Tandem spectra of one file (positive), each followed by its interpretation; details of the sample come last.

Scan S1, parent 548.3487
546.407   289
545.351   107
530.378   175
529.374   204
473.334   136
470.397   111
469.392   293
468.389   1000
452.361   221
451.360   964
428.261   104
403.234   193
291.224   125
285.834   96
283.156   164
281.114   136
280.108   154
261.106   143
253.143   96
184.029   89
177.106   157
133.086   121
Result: Ion formula probably C24H54NO10S+. This scan alone may not settle the call. RT 6.5 min.

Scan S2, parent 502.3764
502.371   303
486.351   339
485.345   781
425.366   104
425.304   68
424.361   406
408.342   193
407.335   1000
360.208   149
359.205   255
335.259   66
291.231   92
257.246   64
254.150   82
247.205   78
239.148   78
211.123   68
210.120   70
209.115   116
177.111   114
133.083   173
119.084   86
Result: Likely formula C27H48O7 ([M+NH4]+, ion C27H52NO7+). This scan alone may not settle the call. Confidence 0.83. RT 6.5 min.
Assigned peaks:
119.084 C9H11+
209.115 C12H17O3+
239.148 C10H23O6+
247.205 C17H27O+
257.246 C16H33O2+
359.205 C18H31O7+
407.335 C22H47O6+ (C5H5NO lost)
408.342 C25H46NO3+ (C2H6O4 lost)
485.345 C27H49O7+ (NH3 lost)
502.371 C27H52NO7+ precursor
Chance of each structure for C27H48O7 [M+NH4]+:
CCCCCCC(C)(C)c1ccc(OCCOCCOCCOCCOCCOCCO)cc1 (0.13)
CCCCCCCCCc1ccc(OCCOCCOCCOCCOCCOCCO)cc1 (0.03)
something else (0.84)

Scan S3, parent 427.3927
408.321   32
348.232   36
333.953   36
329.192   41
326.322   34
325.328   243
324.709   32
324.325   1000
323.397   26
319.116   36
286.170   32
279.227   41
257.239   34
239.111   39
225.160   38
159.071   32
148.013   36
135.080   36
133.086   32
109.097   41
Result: Ion formula probably C25H51N2O3+. This scan alone may not settle the call. Confidence 0.88. RT 6.3 min.
Assigned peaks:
324.325 C21H42NO+
Chance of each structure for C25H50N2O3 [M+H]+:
carboxymethyl-dimethyl-[3-(octadecanoylamino)propyl]azanium, CCCCCCCCCCCCCCCCCC(=O)NCCC[N+](C)(C)CC(=O)[O-] (0.47)
CC(C)CCCCCCCCCCCCCCC(=O)NCCC[N+](C)(C)CC(=O)[O-] (0.03)
something else (0.50)

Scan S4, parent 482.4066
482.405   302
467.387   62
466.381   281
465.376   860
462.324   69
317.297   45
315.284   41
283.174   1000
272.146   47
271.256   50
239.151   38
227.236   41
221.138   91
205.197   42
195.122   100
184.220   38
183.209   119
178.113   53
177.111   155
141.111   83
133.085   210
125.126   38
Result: Likely formula C25H52O7 ([M+NH4]+, ion C25H56NO7+). Confidence 0.84. RT 6.9 min.
Assigned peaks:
183.209 C13H27+
195.122 C8H19O5+
227.236 C15H31O+
283.174 C12H27O7+
465.376 C25H53O7+ (NH3 lost)
482.405 C25H56NO7+ precursor
Chance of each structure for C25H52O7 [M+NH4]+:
CCCCCCCCCCCCCOCCOCCOCCOCCOCCOCCO (0.33)
CC(C)CCCCCCCCCCOCCOCCOCCOCCOCCOCCO (0.15)
something else (0.52)

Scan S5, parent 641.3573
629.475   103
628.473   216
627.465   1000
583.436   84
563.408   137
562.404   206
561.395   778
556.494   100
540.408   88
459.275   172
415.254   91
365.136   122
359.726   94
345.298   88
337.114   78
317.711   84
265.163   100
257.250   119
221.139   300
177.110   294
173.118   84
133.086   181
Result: Ion formula probably C28H58NaO12S+. This ion alone may not settle the call. Confidence 0.73. RT 6.6 min.
Assigned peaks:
133.086 C6H13O3+
173.118 C9H17O3+
177.110 C8H17O4+
221.139 C10H21O5+
337.114 C13H21O10+
345.298 C20H41O4+
365.136 C13H26NaO10+
415.254 C18H39O10+
561.395 C28H58NaO9+ (SO3 lost)

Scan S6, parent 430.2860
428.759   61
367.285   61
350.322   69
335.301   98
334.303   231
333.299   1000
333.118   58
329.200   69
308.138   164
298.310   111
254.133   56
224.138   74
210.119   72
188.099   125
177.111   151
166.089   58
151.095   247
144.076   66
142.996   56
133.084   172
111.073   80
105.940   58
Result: Ion formula probably C19H44NO7S+. This ion alone may not settle the call. Confidence 0.62. RT 6.8 min.
Assigned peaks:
133.084 C6H13O3+
151.095 C6H15O4+
166.089 C6H16NO2S+
177.111 C8H17O4+
333.299 C19H41O4+ (H3NO3S lost)

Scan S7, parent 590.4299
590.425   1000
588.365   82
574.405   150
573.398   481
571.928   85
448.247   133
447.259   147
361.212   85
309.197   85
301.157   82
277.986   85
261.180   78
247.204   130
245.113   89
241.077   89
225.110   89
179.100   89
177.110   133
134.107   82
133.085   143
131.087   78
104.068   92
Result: Composition C31H60NO9+; not identified further. This scan alone may not settle the call. Confidence 0.93. RT 6.4 min.
Assigned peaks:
225.110 C12H17O4+
247.204 C17H27O+
301.157 C22H21O+
447.259 C22H39O9+
448.247 C21H38NO9+
573.398 C31H57O9+ (NH3 lost)
590.425 C31H60NO9+ precursor

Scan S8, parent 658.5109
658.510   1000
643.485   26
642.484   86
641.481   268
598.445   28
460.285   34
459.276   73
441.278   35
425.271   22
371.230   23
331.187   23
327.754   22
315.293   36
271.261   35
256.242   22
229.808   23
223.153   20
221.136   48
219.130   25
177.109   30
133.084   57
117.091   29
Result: Likely formula C33H68O11 ([M+NH4]+, ion C33H72NO11+). Likely class: Organooxygen compounds. This scan alone may not settle the call. Confidence 0.90. RT 6.8 min.
Assigned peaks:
117.091 C6H13O2+
133.084 C6H13O3+
177.109 C8H17O4+
221.136 C10H21O5+
223.153 C10H23O5+
271.261 C17H35O2+
331.187 C20H27O4+
371.230 C16H35O9+
459.276 C20H43O11+
598.445 C30H64NO10+ (C3H8O lost)
641.481 C33H69O11+ (NH3 lost)
658.510 C33H72NO11+ precursor
Chance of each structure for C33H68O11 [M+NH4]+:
C13-Alcohol-10-ethoxylate, CCCCCCCCCCCCCOCCOCCOCCOCCOCCOCCOCCOCCOCCOCCO (0.33)
CC(C)CCCCCCCCCCOCCOCCOCCOCCOCCOCCOCCOCCOCCOCCO (0.09)
something else (0.58)

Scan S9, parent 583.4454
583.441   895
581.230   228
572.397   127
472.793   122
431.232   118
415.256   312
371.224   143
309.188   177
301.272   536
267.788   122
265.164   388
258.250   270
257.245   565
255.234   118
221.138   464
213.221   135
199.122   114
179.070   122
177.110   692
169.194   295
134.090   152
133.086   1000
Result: Tentatively Polidocanol, CCCCCCCCCCCCOCCOCCOCCOCCOCCOCCOCCOCCOCCO or a related isomer (C30H62O10, [M+H]+). This scan alone may not settle the call. Confidence 0.52. RT 6.6 min.
Assigned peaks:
133.086 C6H13O3+
169.194 C12H25+
177.110 C8H17O4+
179.070 C10H11O3+
213.221 C14H29O+
221.138 C10H21O5+
257.245 C16H33O2+
265.164 C12H25O6+
301.272 C18H37O3+
309.188 C14H29O7+
371.224 C16H35O9+
415.256 C18H39O10+
583.441 C30H63O10+ precursor
Chance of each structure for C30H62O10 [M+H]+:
Polidocanol, CCCCCCCCCCCCOCCOCCOCCOCCOCCOCCOCCOCCOCCO (0.52)
something else (0.48)

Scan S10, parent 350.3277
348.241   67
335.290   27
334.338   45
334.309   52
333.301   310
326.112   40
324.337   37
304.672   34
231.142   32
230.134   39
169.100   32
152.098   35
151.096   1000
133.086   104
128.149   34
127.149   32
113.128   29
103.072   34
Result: Likely formula C19H40O4 ([M+NH4]+, ion C19H44NO4+). This scan alone may not settle the call. Confidence 0.79. RT 6.8 min.
Assigned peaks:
151.096 C6H15O4+
333.301 C19H41O4+ (NH3 lost)

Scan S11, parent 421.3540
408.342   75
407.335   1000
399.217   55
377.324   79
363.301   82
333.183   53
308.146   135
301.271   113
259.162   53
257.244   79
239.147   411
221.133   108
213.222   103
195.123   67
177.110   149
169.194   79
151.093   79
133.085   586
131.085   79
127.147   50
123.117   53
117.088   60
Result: Likely formula C23H48O6 ([M+H]+, ion C23H49O6+). This scan alone may not settle the call. Confidence 0.84. RT 6.7 min.
Assigned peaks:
123.117 C9H15+
127.147 C9H19+
131.085 C10H11+
169.194 C12H25+
195.123 C8H19O5+
213.222 C14H29O+
239.147 C10H23O6+
257.244 C16H33O2+
301.271 C18H37O3+
377.324 C21H45O5+ (C2H4O lost)
407.335 C22H47O6+ (CH2 lost)
Chance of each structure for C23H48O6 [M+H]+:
2-[2-[2-[2-(2-tridecoxyethoxy)ethoxy]ethoxy]ethoxy]ethanol, CCCCCCCCCCCCCOCCOCCOCCOCCOCCO (0.13)
CC(C)CCCCCCCCCCOCCOCCOCCOCCOCCO (0.04)
something else (0.83)

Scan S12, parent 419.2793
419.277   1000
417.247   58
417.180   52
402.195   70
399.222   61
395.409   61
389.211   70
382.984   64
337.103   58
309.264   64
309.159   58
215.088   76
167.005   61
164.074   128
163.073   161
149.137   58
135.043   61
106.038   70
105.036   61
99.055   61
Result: Ion formula probably C23H40NaO5+. This ion alone may not settle the call. RT 6.5 min.

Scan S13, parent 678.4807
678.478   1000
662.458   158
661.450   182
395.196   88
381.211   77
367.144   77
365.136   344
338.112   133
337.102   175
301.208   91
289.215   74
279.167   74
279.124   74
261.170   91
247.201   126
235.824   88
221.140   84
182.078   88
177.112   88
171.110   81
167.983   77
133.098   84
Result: Ion formula probably C35H68NO11+. This scan alone may not settle the call. RT 6.4 min.

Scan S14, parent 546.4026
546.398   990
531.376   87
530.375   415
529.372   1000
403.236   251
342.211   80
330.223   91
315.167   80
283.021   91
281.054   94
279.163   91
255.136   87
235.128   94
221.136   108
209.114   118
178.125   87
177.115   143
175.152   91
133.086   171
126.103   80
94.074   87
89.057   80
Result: Likely formula C29H52O8 ([M+NH4]+, ion C29H56NO8+). This scan alone may not settle the call. Confidence 0.80. RT 6.4 min.
Assigned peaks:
209.114 C12H17O3+
255.136 C17H19O2+
330.223 C17H32NO5+
342.211 C14H32NO8+
529.372 C29H53O8+ (NH3 lost)
546.398 C29H56NO8+ precursor
Chance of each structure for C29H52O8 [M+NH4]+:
CCCCCCC(C)(C)c1ccc(OCCOCCOCCOCCOCCOCCOCCO)cc1 (0.06)
CCCCCCCCCc1ccc(OCCOCCOCCOCCOCCOCCOCCO)cc1 (0.04)
something else (0.90)

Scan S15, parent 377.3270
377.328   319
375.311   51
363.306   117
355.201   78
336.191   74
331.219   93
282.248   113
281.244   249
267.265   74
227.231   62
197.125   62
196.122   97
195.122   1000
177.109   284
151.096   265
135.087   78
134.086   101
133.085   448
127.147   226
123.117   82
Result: Tentatively 2-[2-[2-(2-tridecoxyethoxy)ethoxy]ethoxy]ethanol, CCCCCCCCCCCCCOCCOCCOCCOCCO or a related isomer (C21H44O5, [M+H]+). Likely class: Organooxygen compounds. Confidence 0.52. RT 6.8 min.
Assigned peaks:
123.117 C9H15+
127.147 C9H19+
151.096 C6H15O4+
195.122 C8H19O5+
267.265 C18H35O+
281.244 C18H33O2+ (C3H12O3 lost)
363.306 C20H43O5+ (CH2 lost)
377.328 C21H45O5+ precursor
Chance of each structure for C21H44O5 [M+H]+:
2-[2-[2-(2-tridecoxyethoxy)ethoxy]ethoxy]ethanol, CCCCCCCCCCCCCOCCOCCOCCOCCO (0.52)
something else (0.48)

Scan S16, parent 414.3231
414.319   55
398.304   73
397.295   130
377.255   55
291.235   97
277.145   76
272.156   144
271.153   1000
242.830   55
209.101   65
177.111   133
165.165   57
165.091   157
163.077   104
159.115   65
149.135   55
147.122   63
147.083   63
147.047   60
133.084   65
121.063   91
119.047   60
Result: Likely formula C23H40O5 ([M+NH4]+, ion C23H44NO5+). Confidence 0.89. RT 6.5 min.
Assigned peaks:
119.047 C8H7O+
121.063 C8H9O+
159.115 C12H15+
165.091 C10H13O2+
271.153 C14H23O5+
397.295 C23H41O5+ (NH3 lost)
414.319 C23H44NO5+ precursor
Chance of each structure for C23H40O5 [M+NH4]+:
CCCCCCC(C)(C)c1ccc(OCCOCCOCCOCCO)cc1 (0.49)
nonoxynol 4, CCCCCCCCCc1ccc(OCCOCCOCCOCCO)cc1 (0.11)
something else (0.40)

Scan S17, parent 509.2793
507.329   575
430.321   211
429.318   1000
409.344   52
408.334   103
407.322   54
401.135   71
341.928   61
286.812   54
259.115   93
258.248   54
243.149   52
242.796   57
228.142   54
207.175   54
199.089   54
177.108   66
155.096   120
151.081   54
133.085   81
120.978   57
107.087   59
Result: Ion formula probably C22H46NaO9S+. This scan alone may not settle the call. RT 6.5 min.

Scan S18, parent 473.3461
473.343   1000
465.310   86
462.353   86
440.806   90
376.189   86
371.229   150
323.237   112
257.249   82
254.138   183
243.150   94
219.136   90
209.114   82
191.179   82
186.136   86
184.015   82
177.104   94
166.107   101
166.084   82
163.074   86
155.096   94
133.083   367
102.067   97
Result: Ion formula probably C26H49O7+. This scan alone may not settle the call. RT 6.5 min.

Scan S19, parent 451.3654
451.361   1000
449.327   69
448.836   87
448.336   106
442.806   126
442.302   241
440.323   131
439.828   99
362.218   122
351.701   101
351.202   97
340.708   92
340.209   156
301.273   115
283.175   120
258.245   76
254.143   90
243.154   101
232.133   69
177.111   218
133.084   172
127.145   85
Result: Ion formula probably C24H51O7+. This scan alone may not settle the call. RT 6.7 min.

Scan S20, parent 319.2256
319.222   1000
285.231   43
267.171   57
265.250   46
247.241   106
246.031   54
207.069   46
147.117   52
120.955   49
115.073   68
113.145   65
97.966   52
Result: Ion formula probably C18H32NaO3+. This ion alone may not settle the call. RT 6.4 min.

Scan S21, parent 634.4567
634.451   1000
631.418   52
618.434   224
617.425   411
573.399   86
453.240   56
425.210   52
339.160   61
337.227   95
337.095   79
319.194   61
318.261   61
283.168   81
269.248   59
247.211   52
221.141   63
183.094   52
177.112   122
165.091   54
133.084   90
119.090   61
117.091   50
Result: Tentatively Nonoxynol-9, CCCCCCCCCc1ccc(OCCOCCOCCOCCOCCOCCOCCOCCOCCO)cc1 (C33H60O10, [M+NH4]+). This scan alone may not settle the call. Confidence 0.52. RT 6.4 min.
Assigned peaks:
117.091 C6H13O2+
133.084 C6H13O3+
165.091 C10H13O2+
177.112 C8H17O4+
269.248 C17H33O2+
283.168 C19H23O2+
318.261 C17H36NO4+
573.399 C31H57O9+ (C2H7NO lost)
617.425 C33H61O10+ (NH3 lost)
634.451 C33H64NO10+ precursor
Chance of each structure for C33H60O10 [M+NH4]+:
Nonoxynol-9, CCCCCCCCCc1ccc(OCCOCCOCCOCCOCCOCCOCCOCCOCCO)cc1 (0.52)
something else (0.48)

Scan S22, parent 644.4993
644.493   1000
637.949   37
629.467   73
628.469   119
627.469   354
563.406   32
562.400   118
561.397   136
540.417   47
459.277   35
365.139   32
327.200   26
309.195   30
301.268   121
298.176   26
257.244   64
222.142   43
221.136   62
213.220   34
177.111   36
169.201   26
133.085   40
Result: Tentatively CCCCCCCCCCCCOCCOCCOCCOCCOCCOCCOCCOCCOCCOCCO or a related isomer (C32H66O11, [M+NH4]+). This scan alone may not settle the call. Confidence 0.55. RT 6.6 min.
Assigned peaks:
133.085 C6H13O3+
177.111 C8H17O4+
213.220 C14H29O+
221.136 C10H21O5+
257.244 C16H33O2+
327.200 C14H31O8+
459.277 C20H43O11+
540.417 C31H58NO6+
627.469 C32H67O11+ (NH3 lost)
644.493 C32H70NO11+ precursor
Chance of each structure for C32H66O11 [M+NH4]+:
CCCCCCCCCCCCOCCOCCOCCOCCOCCOCCOCCOCCOCCOCCO (0.55)
something else (0.45)

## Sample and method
Sample origin: Homo sapiens
MS platform: maXis
Study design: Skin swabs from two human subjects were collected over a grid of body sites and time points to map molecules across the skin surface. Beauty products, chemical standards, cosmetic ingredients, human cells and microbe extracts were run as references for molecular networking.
Material: skin swab
Title: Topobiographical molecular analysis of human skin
